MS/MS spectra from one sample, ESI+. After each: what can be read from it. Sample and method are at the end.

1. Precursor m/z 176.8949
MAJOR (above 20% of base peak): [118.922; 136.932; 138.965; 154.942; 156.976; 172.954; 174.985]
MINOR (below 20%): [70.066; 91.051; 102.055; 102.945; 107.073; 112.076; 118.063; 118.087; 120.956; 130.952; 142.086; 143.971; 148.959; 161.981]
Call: No annotation. Eluted at 0.2 min.

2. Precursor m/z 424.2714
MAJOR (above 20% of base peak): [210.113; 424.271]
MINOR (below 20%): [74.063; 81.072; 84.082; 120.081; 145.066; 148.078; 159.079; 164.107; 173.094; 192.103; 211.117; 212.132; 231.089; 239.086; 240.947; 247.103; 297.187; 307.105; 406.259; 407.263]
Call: Best ion formula, uncertain: C23H38NO6+. Eluted at 2.9 min.
Peak formulas, by exact mass: m/z 81.072 C6H9+; m/z 120.081 C8H10N+; m/z 145.066 C10H9O+; m/z 164.107 C10H14NO+; m/z 192.103 C11H14NO2+; m/z 210.113 C11H16NO3+; m/z 212.132 C11H18NO3+; m/z 297.187 C20H25O2+; m/z 406.259 C23H36NO5+; m/z 424.271 C23H38NO6+ precursor

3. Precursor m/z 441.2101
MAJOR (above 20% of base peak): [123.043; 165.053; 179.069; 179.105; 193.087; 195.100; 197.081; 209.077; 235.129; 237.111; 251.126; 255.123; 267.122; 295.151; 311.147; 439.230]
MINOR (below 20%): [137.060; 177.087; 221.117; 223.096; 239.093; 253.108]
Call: Losses from the precursor: C6H10O4 to 295.151. Eluted at 8.9 min.

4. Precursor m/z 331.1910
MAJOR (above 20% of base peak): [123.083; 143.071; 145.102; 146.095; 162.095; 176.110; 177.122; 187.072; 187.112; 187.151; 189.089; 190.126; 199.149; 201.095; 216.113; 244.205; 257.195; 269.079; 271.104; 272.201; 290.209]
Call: Losses from the precursor: C5H8O4 to 199.149. Low-mass fragments fit 123.083 C8H11O+. Eluted at 4.3 min.

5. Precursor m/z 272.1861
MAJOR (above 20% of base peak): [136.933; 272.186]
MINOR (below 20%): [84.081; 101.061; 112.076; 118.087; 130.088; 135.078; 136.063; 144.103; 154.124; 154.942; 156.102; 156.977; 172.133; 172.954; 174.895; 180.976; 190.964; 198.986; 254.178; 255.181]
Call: Ion formula C14H26NO4+; adduct and structure open. This scan alone may not settle the call. Eluted at 0.3 min.

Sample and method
Organism: Ceratotherium simum simum
Acquired on: maXis
Study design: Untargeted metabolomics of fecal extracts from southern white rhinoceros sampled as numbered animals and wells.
Preparation in this study: Fecal extracts from a standard methanol extraction; C18 reversed-phase UHPLC with positive-mode LC-MS/MS on a Bruker maXis Impact.
Extract: methanol
Material: feces
Method: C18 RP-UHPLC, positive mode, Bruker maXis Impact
Study: SD Zoo - TheWilds - Maxis
Tags: Rhino, fecal
MassIVE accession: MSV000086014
